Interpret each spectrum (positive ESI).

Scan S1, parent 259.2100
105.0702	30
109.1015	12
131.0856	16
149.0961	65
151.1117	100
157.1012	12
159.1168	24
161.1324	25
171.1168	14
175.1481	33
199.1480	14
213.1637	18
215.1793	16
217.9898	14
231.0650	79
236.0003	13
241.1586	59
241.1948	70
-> Unassigned. Elutes at 41.0 min.

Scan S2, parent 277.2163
81.0705	9	C6H9+
93.0704	8	C7H9+
95.0860	6	C7H11+
107.0859	7	C8H11+
109.1015	7	C8H13+
121.1014	10	C9H13+
123.1170	9	C9H15+
147.1168	7	C11H15+
149.1325	9	C11H17+
157.0496	45
163.1481	7	C12H19+
193.1223	9	C12H17O2+
207.1380	16	C13H19O2+
217.1951	19	C16H25+
221.1536	7	C14H21O2+
241.1950	11	C18H25+
259.2056	16	C18H27O+
277.2161	100	C18H29O2+ precursor
-> Composition C18H29O2+; not identified further. Confidence 1.00. Elutes at 40.5 min.

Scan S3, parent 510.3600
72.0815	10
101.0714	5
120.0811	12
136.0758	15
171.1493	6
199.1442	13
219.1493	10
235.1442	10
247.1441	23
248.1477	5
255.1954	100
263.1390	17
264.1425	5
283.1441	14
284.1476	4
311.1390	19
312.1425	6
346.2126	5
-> Fragments with one fitting formula: 120.0811 C8H10N+, 101.0714 C4H9N2O+, 72.0815 C4H10N+. Elutes at 40.4 min.

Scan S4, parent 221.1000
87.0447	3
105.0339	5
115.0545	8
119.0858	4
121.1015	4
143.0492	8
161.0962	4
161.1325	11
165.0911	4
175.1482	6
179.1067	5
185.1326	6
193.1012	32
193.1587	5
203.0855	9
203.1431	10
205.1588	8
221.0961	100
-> Fragments with one fitting formula: 161.1325 C12H17+, 121.1015 C9H13+, 119.0858 C9H11+, 115.0545 C9H7+. Elutes at 40.5 min.

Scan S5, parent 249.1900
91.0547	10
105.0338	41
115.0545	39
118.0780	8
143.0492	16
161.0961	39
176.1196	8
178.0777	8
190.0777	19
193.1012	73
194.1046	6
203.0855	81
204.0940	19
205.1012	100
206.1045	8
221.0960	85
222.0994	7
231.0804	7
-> No annotation. Elutes at 40.8 min.

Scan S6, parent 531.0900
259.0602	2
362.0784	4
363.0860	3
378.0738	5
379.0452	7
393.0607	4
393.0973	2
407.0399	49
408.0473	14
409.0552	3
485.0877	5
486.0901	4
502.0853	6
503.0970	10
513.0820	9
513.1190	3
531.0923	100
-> Mass differences fit H2O to 513.0820, CO to 503.0970. Formula candidates: C26H20NaO11+ (86% of fragment height); C28H19O11+ (86% of fragment height); C22H24ClO13+ (86% of fragment height). The first would be C26H20O11 as [M+Na]+. Assuming C26H20NaO11+: main product ions: 513.0820 C26H18NaO10+, 503.0970 C25H20NaO10+, 485.0877 C25H18NaO9+, 259.0602 C14H11O5+. Elutes at 40.4 min.

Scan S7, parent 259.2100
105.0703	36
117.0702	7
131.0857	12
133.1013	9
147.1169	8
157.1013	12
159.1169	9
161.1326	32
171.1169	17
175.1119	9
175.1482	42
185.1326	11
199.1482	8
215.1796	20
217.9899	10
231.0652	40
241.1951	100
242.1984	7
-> Not annotated. Elutes at 40.4 min.

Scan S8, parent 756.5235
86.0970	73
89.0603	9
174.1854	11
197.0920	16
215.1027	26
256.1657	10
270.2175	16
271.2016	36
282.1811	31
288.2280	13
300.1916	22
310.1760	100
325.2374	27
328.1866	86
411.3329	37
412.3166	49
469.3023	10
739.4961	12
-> Fragments with one fitting formula: 174.1854 C10H24NO+, 89.0603 C4H9O2+, 86.0970 C5H12N+. Possible markers: 86.0970 (leucine or isoleucine immonium). Elutes at 40.4 min.

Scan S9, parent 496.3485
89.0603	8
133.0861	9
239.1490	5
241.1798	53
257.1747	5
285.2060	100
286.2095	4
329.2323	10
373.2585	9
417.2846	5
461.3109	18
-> Ion C24H50NO9+, likely [M+NH4]+ of C24H46O9; structure open. Much of the strong signal is not assigned to this ion. Elutes at 40.3 min.

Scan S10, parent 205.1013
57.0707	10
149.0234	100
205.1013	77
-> Tentative composition C16H13+. May be an in-source fragment. Much of the strong signal is not assigned to this ion. Elutes at 40.9 min.

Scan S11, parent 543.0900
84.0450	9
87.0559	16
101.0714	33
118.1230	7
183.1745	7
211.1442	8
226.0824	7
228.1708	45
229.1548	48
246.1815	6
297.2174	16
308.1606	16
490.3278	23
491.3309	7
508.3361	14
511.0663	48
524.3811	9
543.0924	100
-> Mass differences fit CH4O to 511.0663. Fragments with one fitting formula: 118.1230 C6H16NO+, 101.0714 C4H9N2O+, 87.0559 C3H7N2O+, 84.0450 C4H6NO+. Possible markers: 84.0450 (glutamate or glutamine fragment). Elutes at 40.4 min.

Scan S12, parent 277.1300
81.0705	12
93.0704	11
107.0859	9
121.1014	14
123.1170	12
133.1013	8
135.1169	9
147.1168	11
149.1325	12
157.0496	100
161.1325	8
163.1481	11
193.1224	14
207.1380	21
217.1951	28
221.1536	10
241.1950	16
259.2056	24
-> Fragments with one fitting formula: 161.1325 C12H17+, 147.1168 C11H15+, 135.1169 C10H15+, 133.1013 C10H13+, 123.1170 C9H15+, 121.1014 C9H13+, 107.0859 C8H11+, 93.0704 C7H9+, 81.0705 C6H9+. Elutes at 40.9 min.

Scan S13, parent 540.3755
84.0450	12	C4H6NO+
87.0560	26	C3H7N2O+
101.0714	47	C4H9N2O+
133.0861	9
183.1745	21	C12H23O+
209.1286	37	C11H17N2O2+
226.1551	100	C11H20N3O2+
227.1391	65	C11H19N2O3+
241.1798	17	C14H25O3+
244.1657	28	C11H22N3O3+
285.2061	97	C16H29O4+
297.2174	28	C16H29N2O3+
311.1390	14
324.1555	47	C15H22N3O5+
329.2323	11	C18H33O5+
373.2586	11	C20H37O6+
505.3379	10	C27H45N4O5+
506.3224	21
-> [M+H]+ of C27H49N5O6; a weak lead is CCCCCCCCCCCC(=O)NC(CC(N)=O)C(=O)NC(CCC(N)=O)C(=O)NC(C=O)CC(C)C or something close to it. Confidence 0.56. Elutes at 40.6 min.
Candidates for C27H49N5O6 [M+H]+, with the chance of each: CCCCCCCCCCCC(=O)NC(CC(N)=O)C(=O)NC(CCC(N)=O)C(=O)NC(C=O)CC(C)C (56%); other (44%)

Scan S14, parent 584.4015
84.0450	8	C4H6NO+
87.0559	10	C3H7N2O+
89.0603	14
101.0714	24	C4H9N2O+
115.0505	14	C4H7N2O2+
133.0861	14
209.1285	21	C11H17N2O2+
226.0823	12	C9H12N3O4+
226.1550	76	C11H20N3O2+
226.2166	14	C14H28NO+
227.1390	49	C11H19N2O3+
241.1798	28	C14H25O3+
244.1656	26	C11H22N3O3+
285.2060	100	C16H29O4+
324.1554	64	C15H22N3O5+
329.2322	14
341.2436	17	C18H33N2O4+
373.2583	13
-> [M+H]+ of C29H53N5O7; a weak lead is CCCCCCCCCCCC(O)CC(=O)NC(CC(N)=O)C(=O)NC(CCC(N)=O)C(=O)NC(C=O)CC(C)C or something close to it. Class: Carboxylic acids and derivatives. Confidence 0.51. Elutes at 40.7 min.
Candidates for C29H53N5O7 [M+H]+, with the chance of each: CCCCCCCCCCCC(O)CC(=O)NC(CC(N)=O)C(=O)NC(CCC(N)=O)C(=O)NC(C=O)CC(C)C (32%); other (68%)

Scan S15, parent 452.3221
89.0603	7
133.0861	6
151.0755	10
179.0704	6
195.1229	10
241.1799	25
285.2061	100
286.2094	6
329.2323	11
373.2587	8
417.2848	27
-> Mass differences fit H2O + NH3 to 417.2848. Fragments with one fitting formula: 89.0603 C4H9O2+. Formula candidates: C22H46NO8+ (56% of fragment height). Elutes at 40.7 min.

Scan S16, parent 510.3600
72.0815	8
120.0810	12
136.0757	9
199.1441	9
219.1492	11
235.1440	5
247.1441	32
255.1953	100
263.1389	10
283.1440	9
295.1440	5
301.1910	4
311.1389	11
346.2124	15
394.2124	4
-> Fragments with one fitting formula: 120.0810 C8H10N+, 72.0815 C4H10N+. Elutes at 40.9 min.

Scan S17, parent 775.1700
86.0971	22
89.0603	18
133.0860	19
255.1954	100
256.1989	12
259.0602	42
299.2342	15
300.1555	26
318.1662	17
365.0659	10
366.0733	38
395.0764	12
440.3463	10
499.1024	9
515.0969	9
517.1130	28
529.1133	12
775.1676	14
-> Fragments with one fitting formula: 89.0603 C4H9O2+, 86.0971 C5H12N+. Possible markers: 89.0603 (polyethylene glycol unit). Elutes at 40.9 min.

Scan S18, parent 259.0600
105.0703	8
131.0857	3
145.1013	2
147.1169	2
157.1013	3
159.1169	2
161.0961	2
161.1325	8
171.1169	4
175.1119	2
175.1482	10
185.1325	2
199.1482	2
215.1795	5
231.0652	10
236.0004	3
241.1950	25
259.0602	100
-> Mass differences fit CO to 231.0652. Fragments with one fitting formula: 105.0703 C8H9+. Elutes at 40.5 min.

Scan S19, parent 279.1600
57.0707	11	C4H9+
149.0233	100	C8H5O3+
158.0529	4
-> Ion C16H23O4+, likely [M+H]+ of C16H22O4; structure open. Class: Benzene and substituted derivatives. Confidence 0.99. Elutes at 40.7 min.
Candidates for C16H22O4 [M+H]+, with the chance of each: Dibutyl phthalate, CCCCOC(=O)c1ccccc1C(=O)OCCCC (30%); Diisobutyl phthalate, CC(C)COC(=O)c1ccccc1C(=O)OCC(C)C (11%); other (59%)

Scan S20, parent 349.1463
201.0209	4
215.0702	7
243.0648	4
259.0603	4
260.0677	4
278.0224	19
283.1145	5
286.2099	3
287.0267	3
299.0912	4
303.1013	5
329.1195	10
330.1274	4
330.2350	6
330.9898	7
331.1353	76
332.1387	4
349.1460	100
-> Formula candidates: C19H22FO5+ (59% of fragment height). Elutes at 40.3 min.

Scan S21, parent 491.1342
151.0390	33	C8H7O3+
165.0546	15	C9H9O3+
167.0702	14	C9H11O3+
179.0704	11	C10H11O3+
204.0782	87	C12H12O3+•
205.0861	48	C12H13O3+
259.0601	98	C14H11O5+
281.0807	22	C17H13O4+
295.0965	87	C18H15O4+
297.1122	14	C18H17O4+
299.0913	82	C17H15O5+
323.0912	41	C19H15O5+
324.0992	34	C19H16O5+•
325.1069	43	C19H17O5+
445.1283	21	C26H21O7+
463.1384	100	C26H23O8+
473.1229	16	C27H21O8+
491.1333	13	C27H23O9+ precursor
-> Tentative composition C27H23O9+. Confidence 0.79. Elutes at 40.9 min.

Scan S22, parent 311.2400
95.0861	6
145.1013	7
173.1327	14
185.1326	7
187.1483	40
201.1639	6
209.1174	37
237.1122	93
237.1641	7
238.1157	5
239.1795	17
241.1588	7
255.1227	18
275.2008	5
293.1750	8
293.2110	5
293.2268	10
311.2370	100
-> Fragments with one fitting formula: 95.0861 C7H11+. Elutes at 40.9 min.

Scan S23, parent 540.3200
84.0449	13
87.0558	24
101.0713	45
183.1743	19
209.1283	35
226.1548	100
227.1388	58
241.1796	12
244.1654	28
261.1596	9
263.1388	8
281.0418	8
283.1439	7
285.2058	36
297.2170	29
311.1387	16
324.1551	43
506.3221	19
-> Fragments with one fitting formula: 101.0713 C4H9N2O+, 87.0558 C3H7N2O+, 84.0449 C4H6NO+. Elutes at 40.8 min.

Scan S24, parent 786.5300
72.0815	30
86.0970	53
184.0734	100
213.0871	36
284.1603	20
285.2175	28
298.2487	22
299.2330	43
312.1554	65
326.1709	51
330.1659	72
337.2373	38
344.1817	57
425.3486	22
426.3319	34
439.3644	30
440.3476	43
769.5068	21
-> Mass differences fit NH3 to 769.5068. Fragments with one fitting formula: 86.0970 C5H12N+, 72.0815 C4H10N+. Elutes at 40.9 min.

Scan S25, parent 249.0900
91.0548	6	C7H7+
105.0339	24	C7H5O+
115.0546	20	C9H7+
118.0780	16
133.1013	5
143.0492	8	C10H7O+
150.0676	13
160.1248	10
161.0961	100
176.1197	20
178.0778	5
190.0778	11	C15H10+•
193.1013	41	C15H13+
203.0856	47	C16H11+
204.0941	11	C16H12+•
205.1013	58	C16H13+
221.0961	49	C16H13O+
249.0909	20	C17H13O2+ precursor
-> Composition C17H13O2+; not identified further. Confidence 0.99. Elutes at 40.5 min.

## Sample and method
Source: Aspergillus nidulans
MS platform: Q Exactive
Study design: Aspergillus nidulans wild type is compared with a strain in which the histone deacetylase RpdA is knocked down, to see how HDAC loss changes the secondary metabolome. Three biological replicates of each strain were extracted with organic solvent.
Preparation in this study: Organic solvent extracts of fungal cultures analysed by LC-MS/MS on a Q Exactive.
Strain: FGSC A4
Extract: organic solvent extract
Genotype: rpdA knockdown
Dataset: Effect of HDAC inhibition on metabolome of Aspergillus nidulans and discovery of many aspercryptins
Keywords: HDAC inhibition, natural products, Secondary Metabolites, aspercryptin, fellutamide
